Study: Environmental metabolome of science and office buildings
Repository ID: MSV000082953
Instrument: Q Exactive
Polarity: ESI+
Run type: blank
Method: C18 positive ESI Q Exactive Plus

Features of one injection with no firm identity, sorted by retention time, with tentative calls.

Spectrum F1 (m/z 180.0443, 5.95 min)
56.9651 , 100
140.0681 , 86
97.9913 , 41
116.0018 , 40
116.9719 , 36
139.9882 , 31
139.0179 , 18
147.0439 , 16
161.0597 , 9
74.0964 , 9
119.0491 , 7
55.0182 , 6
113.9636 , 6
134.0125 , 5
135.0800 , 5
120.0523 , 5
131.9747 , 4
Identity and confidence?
Fragments with one fitting formula: 55.0182 C3H3O+.

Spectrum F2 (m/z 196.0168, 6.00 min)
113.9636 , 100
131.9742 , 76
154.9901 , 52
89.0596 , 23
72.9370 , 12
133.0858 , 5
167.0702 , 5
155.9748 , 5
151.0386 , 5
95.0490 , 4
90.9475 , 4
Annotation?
Likely iron adduct ion: FeC6H10N3O+. (p = 0.73)

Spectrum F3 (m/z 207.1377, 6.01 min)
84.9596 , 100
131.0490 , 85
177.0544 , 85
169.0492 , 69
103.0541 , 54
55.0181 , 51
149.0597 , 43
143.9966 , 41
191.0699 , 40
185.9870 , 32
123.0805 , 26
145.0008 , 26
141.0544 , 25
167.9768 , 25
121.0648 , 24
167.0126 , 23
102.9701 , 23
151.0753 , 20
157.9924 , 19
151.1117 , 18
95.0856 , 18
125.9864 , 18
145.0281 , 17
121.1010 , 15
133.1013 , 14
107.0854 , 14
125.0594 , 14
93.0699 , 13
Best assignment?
Tentative composition C13H19O2+. Possibly formed in the source. Much of the strong signal is not assigned to this ion.

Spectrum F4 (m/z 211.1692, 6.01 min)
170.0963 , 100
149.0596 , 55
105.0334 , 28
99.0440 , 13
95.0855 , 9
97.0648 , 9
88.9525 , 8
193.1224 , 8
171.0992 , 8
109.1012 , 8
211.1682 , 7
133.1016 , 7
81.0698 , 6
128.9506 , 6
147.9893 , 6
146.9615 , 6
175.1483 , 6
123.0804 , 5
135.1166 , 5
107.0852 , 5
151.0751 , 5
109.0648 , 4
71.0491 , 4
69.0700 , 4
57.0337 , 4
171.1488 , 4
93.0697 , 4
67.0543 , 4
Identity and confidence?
Likely formula C13H22O2 ([M+H]+, ion C13H23O2+). Much of the strong signal is not assigned to this ion.

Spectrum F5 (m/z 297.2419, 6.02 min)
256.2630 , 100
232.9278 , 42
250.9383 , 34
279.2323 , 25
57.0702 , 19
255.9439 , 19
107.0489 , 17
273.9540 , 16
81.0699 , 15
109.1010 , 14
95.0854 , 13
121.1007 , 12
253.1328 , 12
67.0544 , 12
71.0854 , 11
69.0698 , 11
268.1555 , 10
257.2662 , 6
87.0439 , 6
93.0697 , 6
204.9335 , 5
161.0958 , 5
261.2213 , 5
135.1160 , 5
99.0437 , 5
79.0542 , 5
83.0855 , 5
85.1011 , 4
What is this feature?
The ion is C18H33O3+. Much of the strong signal is not assigned to this ion.

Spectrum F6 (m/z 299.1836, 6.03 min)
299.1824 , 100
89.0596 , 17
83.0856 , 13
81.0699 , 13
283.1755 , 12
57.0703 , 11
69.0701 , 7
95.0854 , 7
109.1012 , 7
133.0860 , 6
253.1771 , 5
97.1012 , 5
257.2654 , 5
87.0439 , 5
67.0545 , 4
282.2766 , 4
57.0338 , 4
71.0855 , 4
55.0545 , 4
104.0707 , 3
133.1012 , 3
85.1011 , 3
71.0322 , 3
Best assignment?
Neutral losses: CH2O2 to 253.1771. Fragments with one fitting formula: 133.1012 C10H13+, 133.0860 C6H13O3+, 109.1012 C8H13+, 104.0707 C4H10NO2+, 97.1012 C7H13+, 95.0854 C7H11+, 89.0596 C4H9O2+, 87.0439 C4H7O2+, 85.1011 C6H13+, 83.0856 C6H11+, 81.0699 C6H9+, 71.0855 C5H11+, 69.0701 C5H9+, 67.0545 C5H7+, 57.0703 C4H9+, 57.0338 C3H5O+, 55.0545 C4H7+. Often a marker: 133.0860 (polyethylene glycol unit), 89.0596 (polyethylene glycol unit); isomers are possible.

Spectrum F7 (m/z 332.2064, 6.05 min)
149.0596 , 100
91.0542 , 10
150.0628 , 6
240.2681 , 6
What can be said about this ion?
Tentative composition C16H30NO6+. This spectrum alone may not be enough to confirm it. (p = 0.79).
Peak formulas, by exact mass: 91.0542 C7H7+ | 149.0596 C9H9O2+ (C7H21NO4 lost)

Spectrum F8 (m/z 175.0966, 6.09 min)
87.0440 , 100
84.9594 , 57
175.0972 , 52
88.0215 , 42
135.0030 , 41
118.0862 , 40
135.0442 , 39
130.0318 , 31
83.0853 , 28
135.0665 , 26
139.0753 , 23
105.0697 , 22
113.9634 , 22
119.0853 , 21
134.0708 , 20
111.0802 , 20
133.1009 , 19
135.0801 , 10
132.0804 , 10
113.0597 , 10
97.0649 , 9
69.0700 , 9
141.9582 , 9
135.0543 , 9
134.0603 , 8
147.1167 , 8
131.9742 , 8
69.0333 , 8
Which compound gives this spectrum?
Likely formula C8H14O4 ([M+H]+, ion C8H15O4+).

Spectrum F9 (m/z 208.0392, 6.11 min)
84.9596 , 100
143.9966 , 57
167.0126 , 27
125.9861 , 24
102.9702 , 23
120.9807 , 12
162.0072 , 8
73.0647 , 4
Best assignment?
Likely calcium adduct ion: CaC7H10N3O2+. (p = 0.63)

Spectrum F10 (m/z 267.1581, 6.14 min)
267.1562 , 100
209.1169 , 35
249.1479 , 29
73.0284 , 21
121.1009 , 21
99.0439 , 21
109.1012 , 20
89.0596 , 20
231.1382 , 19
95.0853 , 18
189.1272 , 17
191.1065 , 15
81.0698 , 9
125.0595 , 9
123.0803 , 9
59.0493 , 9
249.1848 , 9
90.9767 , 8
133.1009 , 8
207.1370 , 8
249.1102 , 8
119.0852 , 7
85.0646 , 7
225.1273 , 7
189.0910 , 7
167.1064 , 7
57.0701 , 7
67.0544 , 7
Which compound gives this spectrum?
Neutral losses: H2O to 249.1479, C2H4O2 to 207.1370, C6H10O4 to 121.1009. Tentative formulas, best first: C15H23O4+ 0.88. Assuming C15H23O4+: fragment formulas: 249.1479 C15H21O3+, 231.1382 C15H19O2+, 209.1169 C12H17O3+, 207.1370 C13H19O2+, 191.1065 C12H15O2+, 189.1272 C13H17O+, 189.0910 C12H13O2+, 167.1064 C10H15O2+, 133.1009 C10H13+, 125.0595 C7H9O2+, 123.0803 C8H11O+, 121.1009 C9H13+, 119.0852 C9H11+, 109.1012 C8H13+, 99.0439 C5H7O2+, 95.0853 C7H11+, 85.0646 C5H9O+, 81.0698 C6H9+, 73.0284 C3H5O2+, 67.0544 C5H7+, 59.0493 C3H7O+, 57.0701 C4H9+. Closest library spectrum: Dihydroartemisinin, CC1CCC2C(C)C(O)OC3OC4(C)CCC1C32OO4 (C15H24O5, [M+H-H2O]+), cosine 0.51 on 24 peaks; too weak to name it.

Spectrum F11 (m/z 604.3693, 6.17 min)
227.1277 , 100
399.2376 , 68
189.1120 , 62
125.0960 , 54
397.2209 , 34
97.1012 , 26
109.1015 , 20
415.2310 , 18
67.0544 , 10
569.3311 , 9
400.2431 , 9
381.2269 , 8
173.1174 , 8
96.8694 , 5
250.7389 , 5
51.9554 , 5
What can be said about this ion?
Tentative composition C30H54NO11+.
Peak formulas, by exact mass: 67.0544 C5H7+ | 97.1012 C7H13+ | 109.1015 C8H13+ | 125.0960 C8H13O+ | 173.1174 C9H17O3+ | 189.1120 C9H17O4+ | 227.1277 C12H19O4+ | 381.2269 C21H33O6+ | 397.2209 C21H33O7+ | 399.2376 C21H35O7+ | 415.2310 C21H35O8+ (C9H19NO3 lost) | 569.3311 C30H49O10+ (H2O + NH3 lost)

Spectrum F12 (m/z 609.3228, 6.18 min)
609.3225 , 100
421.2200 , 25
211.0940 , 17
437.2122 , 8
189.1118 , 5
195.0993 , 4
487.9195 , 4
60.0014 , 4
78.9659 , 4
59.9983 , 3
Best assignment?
Tentative composition C30H50NaO11+.
Peak formulas, by exact mass: 189.1118 C9H17O4+ | 195.0993 C9H16NaO3+ | 211.0940 C9H16NaO4+ | 421.2200 C21H34NaO7+ (C9H16O4 lost) | 609.3225 C30H50NaO11+ (precursor)

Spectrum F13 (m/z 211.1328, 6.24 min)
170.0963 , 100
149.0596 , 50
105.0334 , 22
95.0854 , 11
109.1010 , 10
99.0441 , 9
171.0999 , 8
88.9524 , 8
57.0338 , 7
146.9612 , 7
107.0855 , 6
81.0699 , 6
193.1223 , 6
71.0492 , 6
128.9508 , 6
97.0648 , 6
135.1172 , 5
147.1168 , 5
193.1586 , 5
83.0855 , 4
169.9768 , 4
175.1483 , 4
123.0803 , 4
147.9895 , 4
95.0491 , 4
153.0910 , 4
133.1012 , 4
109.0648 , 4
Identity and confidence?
The ion is C12H19O3+. This scan alone may not settle the call. Much of the strong signal is not assigned to this ion.

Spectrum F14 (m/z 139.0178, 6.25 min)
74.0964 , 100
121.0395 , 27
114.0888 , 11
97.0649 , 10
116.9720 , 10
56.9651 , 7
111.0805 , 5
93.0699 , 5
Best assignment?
No annotation.

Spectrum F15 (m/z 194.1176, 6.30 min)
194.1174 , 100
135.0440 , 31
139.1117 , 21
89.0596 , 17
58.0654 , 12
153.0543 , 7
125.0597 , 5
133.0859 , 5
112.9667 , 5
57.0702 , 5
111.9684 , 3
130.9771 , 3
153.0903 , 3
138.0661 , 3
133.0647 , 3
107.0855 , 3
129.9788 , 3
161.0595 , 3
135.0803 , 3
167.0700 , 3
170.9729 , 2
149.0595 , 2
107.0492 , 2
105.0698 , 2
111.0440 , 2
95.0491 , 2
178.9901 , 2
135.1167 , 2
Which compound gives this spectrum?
Likely formula C11H15NO2 ([M+H]+, ion C11H16NO2+). (p = 0.83).
Possible structures for C11H15NO2 [M+H]+ (probability): CC(N)CCc1ccc2cc1OCO2 (0.06) | 1,3-Benzodioxolylbutanamine, CCC(N)Cc1ccc2c(c1)OCO2 (0.05) | CNC(C)Cc1cccc(C(=O)O)c1 (in silico) (0.03) | not listed (0.86)
Peak formulas, by exact mass: 57.0702 C4H9+ (C7H7NO2 lost) | 58.0654 C3H8N+ (C8H8O2 lost) | 95.0491 C6H7O+ (C5H9NO lost) | 105.0698 C8H9+ (C3H7NO2 lost) | 107.0492 C7H7O+ (C4H9NO lost) | 107.0855 C8H11+ (C3H5NO2 lost) | 111.0440 C6H7O2+ (C5H9N lost) | 125.0597 C7H9O2+ (C4H7N lost) | 133.0647 C9H9O+ (C2H7NO lost) | 135.0440 C8H7O2+ (C3H9N lost) | 135.0803 C9H11O+ (C2H5NO lost) | 135.1167 C10H15+ (CHNO2 lost) | 139.1117 C9H15O+ (C2HNO lost) | 149.0595 C9H9O2+ (C2H7N lost) | 153.0903 C9H13O2+ (C2H3N lost) | 194.1174 C11H16NO2+ (precursor)

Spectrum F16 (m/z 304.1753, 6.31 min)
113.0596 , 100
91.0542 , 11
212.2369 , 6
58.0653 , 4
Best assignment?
[M+NH4]+ of C14H22O6; a weak lead is C=C(C)C(=O)OCCOCCOCCOC(=O)C(=C)C or something close to it. Likely class: Carboxylic acids and derivatives. (p = 0.52).
Possible structures for C14H22O6 [M+NH4]+ (probability): C=C(C)C(=O)OCCOCCOCCOC(=O)C(=C)C (0.47) | not listed (0.53)
Peak formulas, by exact mass: 91.0542 C7H7+ | 113.0596 C6H9O2+ (C8H17NO4 lost)

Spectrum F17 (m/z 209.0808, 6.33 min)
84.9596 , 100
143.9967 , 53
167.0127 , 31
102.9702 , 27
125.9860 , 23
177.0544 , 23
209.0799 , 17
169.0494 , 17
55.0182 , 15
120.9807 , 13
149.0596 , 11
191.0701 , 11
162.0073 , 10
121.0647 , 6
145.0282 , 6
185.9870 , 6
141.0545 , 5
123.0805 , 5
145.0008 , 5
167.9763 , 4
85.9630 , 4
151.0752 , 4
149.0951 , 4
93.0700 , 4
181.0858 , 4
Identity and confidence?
The ion is C11H13O4+. This scan alone may not settle the call. Much of the strong signal is not assigned to this ion.

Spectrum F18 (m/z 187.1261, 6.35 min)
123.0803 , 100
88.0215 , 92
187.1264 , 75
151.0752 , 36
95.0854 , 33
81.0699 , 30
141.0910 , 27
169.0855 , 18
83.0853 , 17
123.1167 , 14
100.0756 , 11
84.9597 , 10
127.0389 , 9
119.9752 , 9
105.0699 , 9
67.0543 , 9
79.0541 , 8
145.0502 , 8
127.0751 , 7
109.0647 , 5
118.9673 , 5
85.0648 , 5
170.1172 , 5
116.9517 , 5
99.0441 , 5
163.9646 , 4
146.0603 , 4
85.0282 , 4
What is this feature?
Tentative composition C9H19N2S+.

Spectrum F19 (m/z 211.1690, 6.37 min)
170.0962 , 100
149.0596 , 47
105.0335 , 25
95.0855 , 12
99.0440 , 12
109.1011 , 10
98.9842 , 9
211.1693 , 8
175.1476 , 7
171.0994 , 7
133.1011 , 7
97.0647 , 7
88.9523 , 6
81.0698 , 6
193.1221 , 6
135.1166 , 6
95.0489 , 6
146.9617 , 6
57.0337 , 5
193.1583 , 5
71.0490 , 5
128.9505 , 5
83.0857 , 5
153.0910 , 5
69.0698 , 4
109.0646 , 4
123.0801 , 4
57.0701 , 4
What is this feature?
Likely formula C13H22O2 ([M+H]+, ion C13H23O2+). Much of the strong signal is not assigned to this ion.
